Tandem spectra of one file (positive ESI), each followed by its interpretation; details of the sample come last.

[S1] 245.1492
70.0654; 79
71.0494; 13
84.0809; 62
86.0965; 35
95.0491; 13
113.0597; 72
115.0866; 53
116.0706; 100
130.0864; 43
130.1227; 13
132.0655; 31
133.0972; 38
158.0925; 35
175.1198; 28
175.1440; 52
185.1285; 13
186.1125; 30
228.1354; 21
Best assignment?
Likely formula C11H20N2O4 ([M+H]+, ion C11H21N2O4+). Class: Carboxylic acids and derivatives. (p = 0.89). tR 26 s.
Chance of each structure for C11H20N2O4 [M+H]+: 11% CC(=CC(=O)NC(CCCN)C(=O)O)CCO (in silico); 7% CC(=CC(=O)NCCCC(N)C(=O)O)CCO (in silico); 82% none of these
Peaks: 70.0654 C4H8N+; 71.0494 C4H7O+; 84.0809 C5H10N+; 86.0965 C5H12N+; 95.0491 C6H7O+; 113.0597 C6H9O2+; 115.0866 C5H11N2O+; 116.0706 C5H10NO2+; 130.0864 C6H12NO2+; 130.1227 C7H16NO+; 132.0655 C5H10NO3+; 133.0972 C5H13N2O2+; 175.1440 C8H19N2O2+ loss of C3H2O2; 185.1285 C9H17N2O2+ loss of C2H4O2; 186.1125 C9H16NO3+ loss of C2H5NO

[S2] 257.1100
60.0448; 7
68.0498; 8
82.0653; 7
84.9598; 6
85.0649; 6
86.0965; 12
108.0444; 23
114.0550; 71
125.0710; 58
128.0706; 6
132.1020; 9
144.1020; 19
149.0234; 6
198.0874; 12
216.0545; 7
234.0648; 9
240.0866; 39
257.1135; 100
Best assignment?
Small ions: 144.1020 C7H14NO2+, 132.1020 C6H14NO2+, 128.0706 C6H10NO2+, 114.0550 C5H8NO2+, 86.0965 C5H12N+, 85.0649 C5H9O+, 82.0653 C5H8N+, 68.0498 C4H6N+, 60.0448 C2H6NO+. tR 24 s.

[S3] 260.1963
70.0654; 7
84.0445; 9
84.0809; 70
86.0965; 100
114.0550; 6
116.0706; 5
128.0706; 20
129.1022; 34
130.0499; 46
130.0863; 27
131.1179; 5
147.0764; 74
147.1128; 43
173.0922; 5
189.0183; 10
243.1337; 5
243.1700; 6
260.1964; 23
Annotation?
Likely H-Lys-Leu-OH, CC(C)CC(NC(=O)C(N)CCCCN)C(=O)O or a close isomer (C12H25N3O3, [M+H]+). (p = 0.73). tR 20 s.
Chance of each structure for C12H25N3O3 [M+H]+: 9% Lysyl-Isoleucine, CCC(C)C(NC(=O)C(N)CCCCN)C(=O)O; 5% isoleucyl-lysine, CCC(C)C(N)C(=O)NC(CCCCN)C(=O)O; 5% H-Lys-Leu-OH, CC(C)CC(NC(=O)C(N)CCCCN)C(=O)O; 3% 6-amino-2-(2-aminohexanoylamino)hexanoic acid, CCCCC(N)C(=O)NC(CCCCN)C(=O)O; 78% none of these
Peaks: 70.0654 C4H8N+; 84.0445 C4H6NO+; 84.0809 C5H10N+; 86.0965 C5H12N+; 114.0550 C5H8NO2+; 116.0706 C5H10NO2+; 128.0706 C6H10NO2+; 129.1022 C6H13N2O+; 130.0499 C5H8NO3+; 130.0863 C6H12NO2+; 131.1179 C6H15N2O+; 147.0764 C5H11N2O3+; 147.1128 C6H15N2O2+; 173.0922 C7H13N2O3+ loss of C5H13N; 243.1700 C12H23N2O3+ loss of NH3; 260.1964 precursor

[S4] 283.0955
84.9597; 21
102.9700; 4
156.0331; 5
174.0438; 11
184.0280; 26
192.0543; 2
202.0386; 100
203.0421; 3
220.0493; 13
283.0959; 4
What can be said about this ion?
Reads as calcium adduct ion (CaC11H19N2O4+). (p = 0.77). tR 32 s.

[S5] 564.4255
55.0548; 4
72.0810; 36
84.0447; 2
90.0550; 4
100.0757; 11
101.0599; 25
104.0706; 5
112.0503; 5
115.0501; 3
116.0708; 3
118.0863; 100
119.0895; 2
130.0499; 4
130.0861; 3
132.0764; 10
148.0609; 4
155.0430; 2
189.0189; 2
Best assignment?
Small ions: 118.0863 C5H12NO2+, 101.0599 C5H9O2+, 100.0757 C5H10NO+, 72.0810 C4H10N+. tR 19 s.

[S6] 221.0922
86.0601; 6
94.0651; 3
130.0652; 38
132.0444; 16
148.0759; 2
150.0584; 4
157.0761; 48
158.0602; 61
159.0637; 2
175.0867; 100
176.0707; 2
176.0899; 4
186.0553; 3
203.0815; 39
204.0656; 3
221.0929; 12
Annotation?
Tentatively Oxindolylalanine, NC(CC1C(=O)Nc2ccccc21)C(=O)O (C11H12N2O3, [M+H]+). (p = 0.63). tR 24 s.
Chance of each structure for C11H12N2O3 [M+H]+: 63% Oxindolylalanine, NC(CC1C(=O)Nc2ccccc21)C(=O)O; 4% O=C(O)C1CC2c3ccccc3NOC2N1; 4% 2-(3-amino-2-oxo-3,4-dihydro-1H-quinolin-4-yl)acetic acid, NC1C(=O)Nc2ccccc2C1CC(=O)O; 3% O=C(O)C1CC2(O)c3ccccc3NC2N1; 26% none of these
Peaks: 86.0601 C4H8NO+; 130.0652 C9H8N+ loss of C2H5NO3; 132.0444 C8H6NO+ loss of C3H7NO2; 157.0761 C10H9N2+ loss of CH2O2 + H2O; 158.0602 C10H8NO+ loss of CH5NO2; 175.0867 C10H11N2O+ loss of CH2O2; 203.0815 C11H11N2O2+ loss of H2O; 221.0929 precursor

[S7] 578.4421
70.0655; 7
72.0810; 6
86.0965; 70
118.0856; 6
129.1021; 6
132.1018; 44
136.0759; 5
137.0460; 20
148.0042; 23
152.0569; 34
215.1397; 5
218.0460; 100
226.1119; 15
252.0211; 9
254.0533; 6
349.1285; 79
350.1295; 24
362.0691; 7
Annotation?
Small ions: 136.0759 C8H10NO+, 118.0856 C5H12NO2+, 86.0965 C5H12N+, 72.0810 C4H10N+, 70.0655 C4H8N+. tR 25 s.

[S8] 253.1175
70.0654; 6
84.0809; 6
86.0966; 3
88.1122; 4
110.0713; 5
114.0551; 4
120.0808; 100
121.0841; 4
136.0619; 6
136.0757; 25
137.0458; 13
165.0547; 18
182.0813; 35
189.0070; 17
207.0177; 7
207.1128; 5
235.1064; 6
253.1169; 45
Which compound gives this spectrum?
Tentatively H-Phe-Ser-OH, NC(Cc1ccccc1)C(=O)NC(CO)C(=O)O or a related isomer (C12H16N2O4, [M+H]+). (p = 0.52). tR 27 s.
Chance of each structure for C12H16N2O4 [M+H]+: 40% H-Phe-Ser-OH, NC(Cc1ccccc1)C(=O)NC(CO)C(=O)O; 7% CC(N)C(=O)NC(Cc1ccc(O)cc1)C(=O)O; 53% none of these
Peaks: 70.0654 C4H8N+; 84.0809 C5H10N+; 114.0551 C5H8NO2+; 120.0808 C8H10N+; 136.0757 C8H10NO+; 165.0547 C9H9O3+ loss of C3H8N2O; 182.0813 C9H12NO3+ loss of C3H5NO; 207.1128 C11H15N2O2+ loss of CH2O2; 253.1169 precursor

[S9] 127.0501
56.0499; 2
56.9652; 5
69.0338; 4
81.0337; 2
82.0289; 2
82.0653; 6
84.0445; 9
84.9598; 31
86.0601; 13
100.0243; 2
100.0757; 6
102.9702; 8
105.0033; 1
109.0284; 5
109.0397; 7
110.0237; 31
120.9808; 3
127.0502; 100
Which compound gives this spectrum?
Likely Thymine, Cc1cnc(O)nc1O (C5H6N2O2, [M+H]+). tR 29 s.

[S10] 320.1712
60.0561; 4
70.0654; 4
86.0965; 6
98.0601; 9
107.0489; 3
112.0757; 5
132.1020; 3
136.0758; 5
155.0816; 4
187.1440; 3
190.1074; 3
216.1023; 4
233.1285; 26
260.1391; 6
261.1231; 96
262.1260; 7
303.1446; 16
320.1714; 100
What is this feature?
Tentatively N=C(N)NCCCC1NC(=O)C(Cc2ccc(O)cc2)NC1=O or a related isomer (C15H21N5O3, [M+H]+). (p = 0.66). tR 25 s.
Chance of each structure for C15H21N5O3 [M+H]+: 66% N=C(N)NCCCC1NC(=O)C(Cc2ccc(O)cc2)NC1=O; 34% none of these
Peaks: 86.0965 C5H12N+; 98.0601 C5H8NO+; 112.0757 C6H10NO+; 136.0758 C8H10NO+; 216.1023 C13H14NO2+; 233.1285 C13H17N2O2+ loss of C2H5N3O; 260.1391 C14H18N3O2+ loss of CH4N2O; 261.1231 C14H17N2O3+ loss of CH5N3; 303.1446 C15H19N4O3+ loss of NH3; 320.1714 precursor

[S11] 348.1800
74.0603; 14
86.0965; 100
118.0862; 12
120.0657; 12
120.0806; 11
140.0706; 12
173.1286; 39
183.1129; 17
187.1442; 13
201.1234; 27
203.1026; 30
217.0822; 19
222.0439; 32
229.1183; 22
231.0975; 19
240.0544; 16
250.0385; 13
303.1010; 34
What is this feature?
Best ion formula, uncertain: C19H26NO5+. Some main peaks are unassigned, so the spectrum may be mixed. tR 30 s.

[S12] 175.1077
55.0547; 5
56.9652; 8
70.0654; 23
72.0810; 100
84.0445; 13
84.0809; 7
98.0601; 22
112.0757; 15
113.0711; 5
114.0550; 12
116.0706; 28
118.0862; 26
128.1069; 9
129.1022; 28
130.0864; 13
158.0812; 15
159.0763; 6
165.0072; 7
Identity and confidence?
Likely Gly-Val, CC(C)C(NC(=O)CN)C(=O)O or a close isomer (C7H14N2O3, [M+H]+). (p = 0.82). tR 21 s.
Chance of each structure for C7H14N2O3 [M+H]+: 82% Gly-Val, CC(C)C(NC(=O)CN)C(=O)O; 18% none of these
Peaks: 55.0547 C4H7+; 70.0654 C4H8N+; 72.0810 C4H10N+; 84.0445 C4H6NO+ loss of C3H9NO2; 84.0809 C5H10N+ loss of C2H5NO3; 98.0601 C5H8NO+ loss of C2H7NO2; 112.0757 C6H10NO+ loss of CH5NO2; 113.0711 C5H9N2O+ loss of C2H6O2; 114.0550 C5H8NO2+ loss of C2H7NO; 116.0706 C5H10NO2+ loss of C2H5NO; 118.0862 C5H12NO2+ loss of C2H3NO; 129.1022 C6H13N2O+ loss of CH2O2; 130.0864 C6H12NO2+ loss of CH3NO; 158.0812 C7H12NO3+ loss of NH3; 159.0763 C6H11N2O3+ loss of CH4

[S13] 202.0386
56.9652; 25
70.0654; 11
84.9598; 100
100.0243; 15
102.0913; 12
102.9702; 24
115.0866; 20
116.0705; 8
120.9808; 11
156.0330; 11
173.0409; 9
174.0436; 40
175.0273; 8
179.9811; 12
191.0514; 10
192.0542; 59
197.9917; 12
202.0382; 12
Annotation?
Reads as calcium adduct ion (CaC6H12NO4+). A better scan would help confirm this. (p = 0.75). tR 19 s.

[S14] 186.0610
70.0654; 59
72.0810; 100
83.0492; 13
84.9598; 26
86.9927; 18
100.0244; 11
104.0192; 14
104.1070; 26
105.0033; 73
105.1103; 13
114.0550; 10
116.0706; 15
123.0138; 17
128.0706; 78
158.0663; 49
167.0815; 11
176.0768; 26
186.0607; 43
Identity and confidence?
Precursor loses CO to 158.0663. Small ions: 116.0706 C5H10NO2+. tR 19 s.

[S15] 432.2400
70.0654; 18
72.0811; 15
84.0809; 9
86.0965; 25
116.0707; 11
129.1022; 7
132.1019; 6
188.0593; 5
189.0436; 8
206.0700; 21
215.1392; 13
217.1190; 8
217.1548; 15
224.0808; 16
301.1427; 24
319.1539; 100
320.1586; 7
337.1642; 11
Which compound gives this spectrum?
Small ions: 116.0707 C5H10NO2+, 86.0965 C5H12N+, 84.0809 C5H10N+, 72.0811 C4H10N+, 70.0654 C4H8N+. tR 25 s.

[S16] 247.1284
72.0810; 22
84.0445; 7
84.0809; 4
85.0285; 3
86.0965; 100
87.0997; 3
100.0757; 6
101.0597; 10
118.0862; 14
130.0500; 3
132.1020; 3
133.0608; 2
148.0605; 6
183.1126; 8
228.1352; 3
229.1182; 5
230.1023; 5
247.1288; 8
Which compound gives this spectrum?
Likely formula C10H18N2O5 ([M+H]+, ion C10H19N2O5+). Class: Carboxylic acids and derivatives. (p = 0.98). tR 21 s.
Chance of each structure for C10H18N2O5 [M+H]+: 13% Ile-Asp, CCC(C)C(N)C(=O)NC(CC(=O)O)C(=O)O; 11% Leu-Asp, CC(C)CC(N)C(=O)NC(CC(=O)O)C(=O)O; 7% Asp-Ile, CCC(C)C(NC(=O)C(N)CC(=O)O)C(=O)O; 69% none of these
Peaks: 72.0810 C4H10N+; 84.0445 C4H6NO+; 86.0965 C5H12N+; 100.0757 C5H10NO+; 101.0597 C5H9O2+; 118.0862 C5H12NO2+; 148.0605 C5H10NO4+ loss of C5H9NO; 183.1126 C9H15N2O2+ loss of CH2O2 + H2O; 229.1182 C10H17N2O4+ loss of H2O; 230.1023 C10H16NO5+ loss of NH3; 247.1288 precursor

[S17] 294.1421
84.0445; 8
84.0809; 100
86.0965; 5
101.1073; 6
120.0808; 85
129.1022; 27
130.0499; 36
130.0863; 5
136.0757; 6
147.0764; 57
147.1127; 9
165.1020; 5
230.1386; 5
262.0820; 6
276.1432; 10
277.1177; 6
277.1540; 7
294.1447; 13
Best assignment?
Likely formula C14H19N3O4 ([M+H]+, ion C14H20N3O4+). (p = 0.75). tR 28 s.
Peaks: 84.0445 C4H6NO+; 84.0809 C5H10N+; 86.0965 C5H12N+; 101.1073 C5H13N2+; 120.0808 C8H10N+; 129.1022 C6H13N2O+; 130.0499 C5H8NO3+; 130.0863 C6H12NO2+; 136.0757 C8H10NO+; 147.0764 C5H11N2O3+; 147.1127 C6H15N2O2+; 165.1020 C9H13N2O+; 277.1177 C14H17N2O4+ loss of NH3; 294.1447 precursor

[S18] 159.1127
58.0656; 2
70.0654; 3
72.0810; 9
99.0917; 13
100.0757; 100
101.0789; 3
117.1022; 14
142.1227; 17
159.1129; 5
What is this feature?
Tentatively N-(3-acetamidopropyl)acetamide, CC(=O)NCCCNC(C)=O (C7H14N2O2, [M+H]+). (p = 0.70). tR 23 s.
Chance of each structure for C7H14N2O2 [M+H]+: 70% N-(3-acetamidopropyl)acetamide, CC(=O)NCCCNC(C)=O; 30% none of these
Peaks: 72.0810 C4H10N+ loss of C3H5NO2; 99.0917 C5H11N2+ loss of C2H4O2; 100.0757 C5H10NO+ loss of C2H5NO; 117.1022 C5H13N2O+ loss of C2H2O; 159.1129 precursor

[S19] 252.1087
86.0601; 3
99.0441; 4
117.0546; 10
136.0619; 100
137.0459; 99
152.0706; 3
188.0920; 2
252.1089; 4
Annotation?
Tentatively Deoxyadenosine, Nc1ncnc2c1ncn2C1CC(O)C(CO)O1 (C10H13N5O3, [M+H]+). (p = 0.59). tR 24 s.
Chance of each structure for C10H13N5O3 [M+H]+: 59% Deoxyadenosine, Nc1ncnc2c1ncn2C1CC(O)C(CO)O1; 4% 5'-deoxyadenosine, CC1OC(n2cnc3c(N)ncnc32)C(O)C1O; 4% cordycepin, Nc1ncnc2c1ncn2C1OC(CO)CC1O; 33% none of these
Peaks: 117.0546 C5H9O3+; 136.0619 C5H6N5+; 137.0459 C5H5N4O+; 252.1089 precursor

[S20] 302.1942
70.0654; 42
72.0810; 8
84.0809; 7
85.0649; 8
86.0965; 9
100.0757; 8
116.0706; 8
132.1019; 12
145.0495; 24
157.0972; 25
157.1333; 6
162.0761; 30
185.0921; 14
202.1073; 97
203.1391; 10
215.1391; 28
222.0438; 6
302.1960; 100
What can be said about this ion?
Likely formula C15H27NO5 ([M+H]+, ion C15H28NO5+). A better scan would help confirm this. (p = 0.79). tR 32 s.
Chance of each structure for C15H27NO5 [M+H]+: 39% CC1(C)CC(O)CC(C)(C)N1CCOC(=O)CCC(=O)O; 3% CC1(C)CC(O)CC(C)(C)N1CCOC(=O)CCOC=O; 58% none of these
Peaks: 70.0654 C4H8N+; 72.0810 C4H10N+; 84.0809 C5H10N+; 85.0649 C5H9O+; 86.0965 C5H12N+; 100.0757 C5H10NO+; 116.0706 C5H10NO2+; 132.1019 C6H14NO2+; 145.0495 C6H9O4+; 162.0761 C6H12NO4+; 202.1073 C9H16NO4+; 302.1960 precursor

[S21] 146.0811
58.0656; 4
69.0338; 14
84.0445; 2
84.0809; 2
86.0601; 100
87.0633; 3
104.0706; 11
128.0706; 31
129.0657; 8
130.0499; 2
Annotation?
Likely 4-acetamidobutanoate, CC(=O)NCCCC(=O)O (C6H11NO3, [M+H]+). (p = 0.73). tR 25 s.
Chance of each structure for C6H11NO3 [M+H]+: 73% 4-acetamidobutanoate, CC(=O)NCCCC(=O)O; 27% none of these
Peaks: 69.0338 C4H5O+ loss of C2H7NO2; 86.0601 C4H8NO+ loss of C2H4O2; 104.0706 C4H10NO2+ loss of C2H2O; 128.0706 C6H10NO2+ loss of H2O

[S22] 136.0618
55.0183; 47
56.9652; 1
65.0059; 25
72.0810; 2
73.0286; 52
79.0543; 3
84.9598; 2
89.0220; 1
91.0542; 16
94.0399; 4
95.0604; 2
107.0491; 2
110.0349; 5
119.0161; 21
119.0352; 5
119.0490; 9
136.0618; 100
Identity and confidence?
Best ion formula, uncertain: C5H6N5+. Some main peaks are unassigned, so the spectrum may be mixed. tR 20 s.

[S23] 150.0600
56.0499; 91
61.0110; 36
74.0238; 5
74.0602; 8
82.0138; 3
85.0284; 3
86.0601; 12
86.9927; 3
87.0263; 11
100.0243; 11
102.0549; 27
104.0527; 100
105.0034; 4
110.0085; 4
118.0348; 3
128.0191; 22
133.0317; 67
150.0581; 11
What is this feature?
Likely formula C5H11NO2S ([M+H]+, ion C5H12NO2S+). (p = 0.85). tR 20 s.
Chance of each structure for C5H11NO2S [M+H]+: 15% Methionine, CSCCC(N)C(=O)O; 85% none of these
Peaks: 56.0499 C3H6N+ loss of C2H6O2S; 61.0110 C2H5S+ loss of C3H7NO2; 74.0238 C2H4NO2+ loss of C3H8S; 74.0602 C3H8NO+ loss of C2H4OS; 86.0601 C4H8NO+ loss of CH4OS; 87.0263 C4H7S+ loss of CH5NO2; 102.0549 C4H8NO2+ loss of CH4S; 104.0527 C4H10NS+ loss of CH2O2; 133.0317 C5H9O2S+ loss of NH3; 150.0581 precursor

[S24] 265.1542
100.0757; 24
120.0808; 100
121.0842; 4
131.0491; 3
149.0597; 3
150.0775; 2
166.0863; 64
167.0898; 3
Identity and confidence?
Tentatively 2-(5-aminopentanoylamino)-3-phenylpropanoic acid, NCCCCC(=O)NC(Cc1ccccc1)C(=O)O or a related isomer (C14H20N2O3, [M+H]+). (p = 0.52). tR 30 s.
Chance of each structure for C14H20N2O3 [M+H]+: 24% 2-(5-aminopentanoylamino)-3-phenylpropanoic acid, NCCCCC(=O)NC(Cc1ccccc1)C(=O)O; 11% 2-(4-aminopentanoylamino)-3-phenylpropanoic acid, CC(N)CCC(=O)NC(Cc1ccccc1)C(=O)O; 4% 2-[(4-amino-2-methylbutanoyl)amino]-3-phenylpropanoic acid, CC(CCN)C(=O)NC(Cc1ccccc1)C(=O)O; 61% none of these
Peaks: 100.0757 C5H10NO+; 120.0808 C8H10N+; 166.0863 C9H12NO2+ loss of C5H9NO

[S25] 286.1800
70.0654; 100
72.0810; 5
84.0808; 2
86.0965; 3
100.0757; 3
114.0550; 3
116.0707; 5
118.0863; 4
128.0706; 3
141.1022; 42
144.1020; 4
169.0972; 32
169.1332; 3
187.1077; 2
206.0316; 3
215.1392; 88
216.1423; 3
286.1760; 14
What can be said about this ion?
Small ions: 116.0707 C5H10NO2+, 72.0810 C4H10N+, 70.0654 C4H8N+. tR 30 s.

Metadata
Source given for the study: environmental samples
Instrument: Q Exactive
Preparation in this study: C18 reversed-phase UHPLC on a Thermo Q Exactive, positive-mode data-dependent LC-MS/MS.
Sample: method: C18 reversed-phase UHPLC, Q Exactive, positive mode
Study: EMP 500 Metabolomics
MassIVE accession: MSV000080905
